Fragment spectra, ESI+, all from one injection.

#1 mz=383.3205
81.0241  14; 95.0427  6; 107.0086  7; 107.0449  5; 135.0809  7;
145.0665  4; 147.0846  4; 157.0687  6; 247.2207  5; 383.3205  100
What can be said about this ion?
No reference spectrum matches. Formula: undetermined. Fragments with one fitting formula: 135.0809 C9H11O+. Retention time: 313 s.

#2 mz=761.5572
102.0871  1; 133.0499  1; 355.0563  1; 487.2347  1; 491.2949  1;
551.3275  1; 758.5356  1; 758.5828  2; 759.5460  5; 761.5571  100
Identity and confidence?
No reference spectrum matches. Formula: undetermined. Retention time: 316 s.

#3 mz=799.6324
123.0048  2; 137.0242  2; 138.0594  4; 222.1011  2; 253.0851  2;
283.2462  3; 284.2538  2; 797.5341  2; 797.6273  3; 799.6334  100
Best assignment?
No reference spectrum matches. Formula: undetermined. Retention time: 410 s.

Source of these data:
Source: Pseudo-nitzschia multistriata
Mass spectrometer: impact HD
Extract: methanol; C18 solid phase extraction
Material: culture supernatant (exometabolome)
Dataset: Pseudo-nitzschia multistriata
